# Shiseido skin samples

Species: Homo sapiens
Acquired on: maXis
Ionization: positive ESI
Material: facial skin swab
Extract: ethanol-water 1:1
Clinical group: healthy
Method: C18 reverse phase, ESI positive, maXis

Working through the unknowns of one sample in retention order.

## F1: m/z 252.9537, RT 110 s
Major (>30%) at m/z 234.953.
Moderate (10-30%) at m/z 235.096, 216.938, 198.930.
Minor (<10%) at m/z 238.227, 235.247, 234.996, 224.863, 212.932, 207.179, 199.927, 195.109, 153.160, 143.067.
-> Likely inorganic or metal-containing ion.

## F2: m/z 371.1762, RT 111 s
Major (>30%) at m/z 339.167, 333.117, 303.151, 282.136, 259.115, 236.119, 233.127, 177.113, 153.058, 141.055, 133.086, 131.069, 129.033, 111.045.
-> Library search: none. Ranked ion formulas (unconfirmed): C21H24FN2O3+ (score 0.14, explains 87%).

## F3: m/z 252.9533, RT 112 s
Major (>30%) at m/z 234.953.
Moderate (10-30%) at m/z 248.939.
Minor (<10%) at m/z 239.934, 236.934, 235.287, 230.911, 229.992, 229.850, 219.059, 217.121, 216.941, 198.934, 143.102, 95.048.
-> Likely inorganic or metal-containing ion.

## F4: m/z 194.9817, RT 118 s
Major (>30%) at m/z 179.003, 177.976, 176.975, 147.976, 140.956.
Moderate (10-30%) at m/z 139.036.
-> Likely inorganic or metal-containing ion. A better scan would help confirm this.

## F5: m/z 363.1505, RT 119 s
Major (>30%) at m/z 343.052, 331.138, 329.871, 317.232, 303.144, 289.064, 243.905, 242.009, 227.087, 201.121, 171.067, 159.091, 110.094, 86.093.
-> [M+Na]+ of C20H24N2OS; a weak lead is propiomazine, CCC(=O)c1ccc2c(c1)N(CC(C)N(C)C)c1ccccc1S2 or something close to it.

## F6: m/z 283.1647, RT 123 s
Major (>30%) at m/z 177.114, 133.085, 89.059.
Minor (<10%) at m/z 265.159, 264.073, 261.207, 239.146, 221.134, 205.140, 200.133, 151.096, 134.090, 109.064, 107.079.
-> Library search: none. Ranked ion formulas (unconfirmed): C14H23N2O4+ (score 0.27, explains 56%). Small ions: 89.059 C4H9O2+.

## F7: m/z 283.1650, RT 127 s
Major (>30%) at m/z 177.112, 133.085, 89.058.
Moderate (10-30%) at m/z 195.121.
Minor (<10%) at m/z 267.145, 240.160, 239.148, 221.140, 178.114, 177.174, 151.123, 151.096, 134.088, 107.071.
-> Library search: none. Ranked ion formulas (unconfirmed): C14H23N2O4+ (score 0.42, explains 69%). Small ions: 89.058 C4H9O2+.

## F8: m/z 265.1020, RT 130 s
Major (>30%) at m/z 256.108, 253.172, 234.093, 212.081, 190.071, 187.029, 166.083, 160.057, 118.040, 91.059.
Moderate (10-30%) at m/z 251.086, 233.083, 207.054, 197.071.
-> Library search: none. Formula: undetermined. Precursor loses C2H5NO2 to 190.071.
